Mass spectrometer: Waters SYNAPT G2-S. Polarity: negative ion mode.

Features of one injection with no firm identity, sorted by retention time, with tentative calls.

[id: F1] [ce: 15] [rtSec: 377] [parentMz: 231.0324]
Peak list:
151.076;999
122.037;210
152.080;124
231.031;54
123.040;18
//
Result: Ion formula probably C9H11O5S-. Another ion of the same compound would help confirm this. (p = 0.69).
Peaks:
  231.031 C9H11O5S- precursor
  151.076 C9H11O2- loss of SO3

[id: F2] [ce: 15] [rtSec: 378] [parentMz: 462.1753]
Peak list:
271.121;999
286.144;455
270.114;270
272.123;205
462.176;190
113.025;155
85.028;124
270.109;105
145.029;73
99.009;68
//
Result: Ion formula probably C23H28NO9-. (p = 0.59).
Peaks:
  462.176 C23H28NO9- precursor
  286.144 C17H20NO3- loss of C6H8O6
  270.114 C16H16NO3- loss of C7H12O6
  145.029 C9H5O2-
  113.025 C5H5O3-
  99.009 C4H3O3-
  85.028 C4H5O2-

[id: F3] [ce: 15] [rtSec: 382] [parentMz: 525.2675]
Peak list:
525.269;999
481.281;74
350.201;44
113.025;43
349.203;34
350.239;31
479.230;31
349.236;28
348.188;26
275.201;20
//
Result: Ion formula probably C27H41O10-. This scan alone may not settle the call. (p = 0.78).
Peaks:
  525.269 C27H41O10- precursor
  481.281 C26H41O8- loss of CO2
  479.230 C25H35O9- loss of C2H6O
  349.236 C21H33O4- loss of C6H8O6
  349.203 C20H29O5- loss of C7H12O5
  275.201 C18H27O2-
  113.025 C5H5O3-

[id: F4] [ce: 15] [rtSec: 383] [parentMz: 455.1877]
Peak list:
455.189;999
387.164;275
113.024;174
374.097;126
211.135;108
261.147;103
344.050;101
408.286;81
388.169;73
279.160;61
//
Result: C20H32NaO10-; most likely C20H34O10 as [M+Na-2H]-. No structure assigned. Another ion of the same compound would help confirm this. (p = 0.88).
Peaks:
  455.189 C20H32NaO10- precursor
  261.147 C14H22NaO3- loss of C6H10O7
  211.135 C12H19O3-
  113.024 C5H5O3-

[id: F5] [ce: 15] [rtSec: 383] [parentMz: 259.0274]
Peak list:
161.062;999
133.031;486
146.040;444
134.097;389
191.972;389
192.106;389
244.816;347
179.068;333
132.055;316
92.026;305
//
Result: Ion formula probably C10H11O6S-. This scan alone may not settle the call.

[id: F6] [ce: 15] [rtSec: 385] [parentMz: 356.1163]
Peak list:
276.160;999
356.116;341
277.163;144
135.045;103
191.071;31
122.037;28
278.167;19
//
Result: C16H22NO6S-; most likely C16H23NO6S as [M-H]-. No structure assigned. (p = 0.82).
Possible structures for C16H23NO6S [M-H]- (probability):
  Desmethyltetrahydropiperine sulfate, O=C(CCCCc1ccc(O)c(OS(=O)(=O)O)c1)N1CCCCC1: 46%
  something else: 54%
Peaks:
  356.116 C16H22NO6S- precursor
  276.160 C16H22NO3- loss of SO3
  135.045 C8H7O2-

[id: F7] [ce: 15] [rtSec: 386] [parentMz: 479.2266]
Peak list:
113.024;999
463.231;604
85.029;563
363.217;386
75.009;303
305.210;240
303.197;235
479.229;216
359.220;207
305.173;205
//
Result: C25H35O9-; most likely C25H36O9 as [M-H]-. No structure assigned. (p = 0.72).
Peaks:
  479.229 C25H35O9- precursor
  363.217 C21H31O5- loss of C4H4O4
  359.220 C22H31O4- loss of C3H4O5
  305.210 C19H29O3- loss of C6H6O6
  303.197 C19H27O3- loss of C6H8O6
  113.024 C5H5O3-
  85.029 C4H5O2-
  75.009 C2H3O3-

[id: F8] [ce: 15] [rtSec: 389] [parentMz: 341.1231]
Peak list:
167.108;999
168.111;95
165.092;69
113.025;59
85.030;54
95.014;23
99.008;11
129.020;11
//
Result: Ion formula probably C16H21O8-. This scan alone may not settle the call. (p = 0.83).
Peaks:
  167.108 C10H15O2- loss of C6H6O6
  165.092 C10H13O2- loss of C6H8O6
  113.025 C5H5O3-
  85.030 C4H5O2-

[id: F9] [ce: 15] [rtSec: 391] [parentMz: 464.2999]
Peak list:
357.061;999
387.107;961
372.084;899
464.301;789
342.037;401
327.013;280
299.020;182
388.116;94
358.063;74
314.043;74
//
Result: Ion formula probably C26H42NO6-. This scan alone may not settle the call. Some main peaks are unassigned, so the spectrum may be mixed.

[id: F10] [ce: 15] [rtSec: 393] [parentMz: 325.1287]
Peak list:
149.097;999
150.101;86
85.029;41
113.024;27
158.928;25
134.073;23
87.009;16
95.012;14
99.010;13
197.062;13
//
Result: C16H21O7-; most likely C16H22O7 as [M-H]-. No structure assigned. Likely class: Organooxygen compounds. (p = 0.89).
Peaks:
  149.097 C10H13O- loss of C6H8O6
  85.029 C4H5O2-

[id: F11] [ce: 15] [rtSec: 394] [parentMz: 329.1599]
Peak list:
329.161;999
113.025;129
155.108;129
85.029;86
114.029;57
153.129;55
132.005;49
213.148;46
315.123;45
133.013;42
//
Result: Ion formula probably C16H25O7-.

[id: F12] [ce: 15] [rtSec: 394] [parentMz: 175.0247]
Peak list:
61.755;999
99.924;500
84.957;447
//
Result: The ion is C6H7O6-. This scan alone may not settle the call. Some main peaks are unassigned, so the spectrum may be mixed.

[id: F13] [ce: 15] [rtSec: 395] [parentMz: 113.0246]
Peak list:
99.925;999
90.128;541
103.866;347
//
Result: Ion formula probably C5H5O3-. Some main peaks are unassigned, so the spectrum may be mixed.

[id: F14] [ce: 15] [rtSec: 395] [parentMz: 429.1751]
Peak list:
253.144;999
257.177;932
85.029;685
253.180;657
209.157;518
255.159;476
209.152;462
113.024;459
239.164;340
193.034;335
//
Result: Ion formula probably C20H29O10-. (p = 0.53).
Peaks:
  257.177 C14H25O4- loss of C6H4O6
  255.159 C14H23O4- loss of C6H6O6
  253.180 C15H25O3- loss of C5H4O7
  253.144 C14H21O4- loss of C6H8O6
  239.164 C14H23O3- loss of C6H6O7
  193.034 C6H9O7-
  113.024 C5H5O3-
  85.029 C4H5O2-

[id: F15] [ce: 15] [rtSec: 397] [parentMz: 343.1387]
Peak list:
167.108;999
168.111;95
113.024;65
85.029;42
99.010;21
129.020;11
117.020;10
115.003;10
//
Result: C16H23O8-; most likely C16H24O8 as [M-H]-. No structure assigned. This scan alone may not settle the call. (p = 0.93).
Peaks:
  167.108 C10H15O2- loss of C6H8O6
  113.024 C5H5O3-
  85.029 C4H5O2-

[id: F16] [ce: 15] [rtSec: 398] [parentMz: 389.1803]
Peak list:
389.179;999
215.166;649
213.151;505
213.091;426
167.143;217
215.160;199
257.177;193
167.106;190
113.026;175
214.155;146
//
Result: Ion formula probably C18H29O9-. Another ion of the same compound would help confirm this.

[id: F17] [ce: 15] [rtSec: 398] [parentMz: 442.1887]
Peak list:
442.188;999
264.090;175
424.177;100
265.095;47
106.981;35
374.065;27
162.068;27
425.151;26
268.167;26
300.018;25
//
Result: Candidate ion formulas, none certain: C21H32NO7S- (score 0.59, explains 87%). If right, neutral C21H33NO7S, [M-H]-. If C21H32NO7S-: fragment formulas: 424.177 C21H30NO6S-, 300.018 C11H10NO7S-, 106.981 C2H3O3S-. Losses from the precursor: H2O to 424.177.

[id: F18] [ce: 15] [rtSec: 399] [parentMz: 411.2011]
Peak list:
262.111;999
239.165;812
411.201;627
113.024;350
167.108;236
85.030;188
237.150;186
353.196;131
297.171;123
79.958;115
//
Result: Ion formula probably C21H31O8-. This scan alone may not settle the call. (p = 0.82).
Peaks:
  411.201 C21H31O8- precursor
  353.196 C19H29O6- loss of C2H2O2
  297.171 C16H25O5- loss of C5H6O3
  239.165 C14H23O3- loss of C7H8O5
  237.150 C14H21O3- loss of C7H10O5
  167.108 C10H15O2-
  113.024 C5H5O3-
  85.030 C4H5O2-

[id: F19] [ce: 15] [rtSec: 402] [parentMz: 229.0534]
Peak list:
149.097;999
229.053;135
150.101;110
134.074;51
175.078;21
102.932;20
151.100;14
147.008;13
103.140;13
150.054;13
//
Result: C10H13O4S-; most likely C10H14O4S as [M-H]-. No structure assigned. Likely class: Organic sulfuric acids and derivatives. This scan alone may not settle the call. (p = 0.93).
Possible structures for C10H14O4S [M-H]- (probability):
  thymol sulfate, Cc1ccc(C(C)C)c(OS(=O)(=O)O)c1: 9%
  (2-methyl-5-propan-2-ylphenyl) hydrogen sulfate, Cc1ccc(C(C)C)cc1OS(=O)(=O)O: 8%
  something else: 83%
Peaks:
  229.053 C10H13O4S- precursor
  149.097 C10H13O- loss of SO3

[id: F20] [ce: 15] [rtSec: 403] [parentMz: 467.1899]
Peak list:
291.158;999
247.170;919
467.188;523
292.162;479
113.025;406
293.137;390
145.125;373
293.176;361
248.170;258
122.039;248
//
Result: Losses from the precursor: C6H8O6 to 291.158.

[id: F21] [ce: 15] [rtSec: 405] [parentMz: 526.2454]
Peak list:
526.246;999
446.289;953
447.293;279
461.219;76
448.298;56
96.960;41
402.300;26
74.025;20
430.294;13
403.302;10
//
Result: Ion formula probably C26H40NO8S-. (p = 0.54).
Peaks:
  526.246 C26H40NO8S- precursor
  446.289 C26H40NO5- loss of SO3
  96.960 HO4S-

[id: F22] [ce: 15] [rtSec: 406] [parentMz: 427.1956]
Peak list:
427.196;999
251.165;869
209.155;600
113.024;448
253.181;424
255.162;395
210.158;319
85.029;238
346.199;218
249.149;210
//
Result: Ion formula probably C21H31O9-. This scan alone may not settle the call. (p = 0.69).
Peaks:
  427.196 C21H31O9- precursor
  255.162 C14H23O4- loss of C7H8O5
  253.181 C15H25O3- loss of C6H6O6
  251.165 C15H23O3- loss of C6H8O6
  249.149 C15H21O3- loss of C6H10O6
  209.155 C13H21O2-
  113.024 C5H5O3-
  85.029 C4H5O2-

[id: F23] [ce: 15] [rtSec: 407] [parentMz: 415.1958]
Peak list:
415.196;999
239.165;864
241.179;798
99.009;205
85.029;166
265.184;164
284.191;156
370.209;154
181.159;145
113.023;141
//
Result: Ion formula probably C20H31O9-. (p = 0.57).
Peaks:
  415.196 C20H31O9- precursor
  241.179 C14H25O3- loss of C6H6O6
  239.165 C14H23O3- loss of C6H8O6
  181.159 C12H21O-
  99.009 C4H3O3-
  85.029 C4H5O2-

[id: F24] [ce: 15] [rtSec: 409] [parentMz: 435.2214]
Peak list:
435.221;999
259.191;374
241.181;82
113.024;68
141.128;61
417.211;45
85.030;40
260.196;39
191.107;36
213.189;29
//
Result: Ion formula probably C20H35O10-. Another ion of the same compound would help confirm this. (p = 0.58).
Peaks:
  435.221 C20H35O10- precursor
  417.211 C20H33O9- loss of H2O
  259.191 C14H27O4- loss of C6H8O6
  241.181 C14H25O3- loss of C6H10O7
  191.107 C12H15O2-
  141.128 C9H17O-
  113.024 C5H5O3-
  85.030 C4H5O2-

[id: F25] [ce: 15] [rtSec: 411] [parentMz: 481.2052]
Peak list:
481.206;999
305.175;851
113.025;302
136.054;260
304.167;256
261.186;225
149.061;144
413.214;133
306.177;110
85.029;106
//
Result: Ion formula probably C24H33O10-. This scan alone may not settle the call. (p = 0.80).
Peaks:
  481.206 C24H33O10- precursor
  305.175 C18H25O4- loss of C6H8O6
  261.186 C17H25O2-
  149.061 C9H9O2-
  113.025 C5H5O3-
  85.029 C4H5O2-

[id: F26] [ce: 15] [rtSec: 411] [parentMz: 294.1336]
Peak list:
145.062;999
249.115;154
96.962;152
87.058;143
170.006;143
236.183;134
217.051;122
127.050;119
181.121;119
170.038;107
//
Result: No confident match or formula.

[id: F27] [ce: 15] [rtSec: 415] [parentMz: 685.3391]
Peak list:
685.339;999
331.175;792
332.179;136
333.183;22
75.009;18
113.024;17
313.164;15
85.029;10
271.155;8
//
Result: Candidate ion formulas, none certain: C29H53N2O16- (score 0.11, explains 100%).

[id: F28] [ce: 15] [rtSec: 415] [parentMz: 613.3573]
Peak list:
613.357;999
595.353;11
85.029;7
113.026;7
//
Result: Ion formula probably C32H53O11-. (p = 0.59).
Peaks:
  613.357 C32H53O11- precursor
  595.353 C32H51O10- loss of H2O
  113.026 C5H5O3-
  85.029 C4H5O2-

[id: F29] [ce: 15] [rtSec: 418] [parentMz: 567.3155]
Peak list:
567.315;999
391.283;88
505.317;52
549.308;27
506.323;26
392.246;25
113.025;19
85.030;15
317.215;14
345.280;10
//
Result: [M-H]- of C30H48O10; a weak lead is deoxycholic acid 3-glucuronide, CC(CCC(=O)O)C1CCC2C3CCC4CC(OC5OC(C(=O)O)C(O)C(O)C5O)CCC4(C)C3CC(O)C12C or something close to it. (p = 0.62).
Possible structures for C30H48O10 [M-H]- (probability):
  deoxycholic acid 3-glucuronide, CC(CCC(=O)O)C1CCC2C3CCC4CC(OC5OC(C(=O)O)C(O)C(O)C5O)CCC4(C)C3CC(O)C12C: 48%
  hyodeoxycholate 6-O-(beta-glucuronate), CC(CCC(=O)O)C1CCC2C3CC(OC4OC(C(=O)O)C(O)C(O)C4O)C4CC(O)CCC4(C)C3CCC12C: 6%
  something else: 46%
Peaks:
  567.315 C30H47O10- precursor
  549.308 C30H45O9- loss of H2O
  505.317 C29H45O7- loss of CH2O3
  391.283 C24H39O4- loss of C6H8O6
  345.280 C23H37O2-
  317.215 C20H29O3-
  113.025 C5H5O3-
  85.030 C4H5O2-

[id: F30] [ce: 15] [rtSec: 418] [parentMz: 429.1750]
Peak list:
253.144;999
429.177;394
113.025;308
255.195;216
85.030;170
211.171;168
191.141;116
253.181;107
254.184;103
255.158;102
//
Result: Losses from the precursor: C6H8O6 to 253.144.
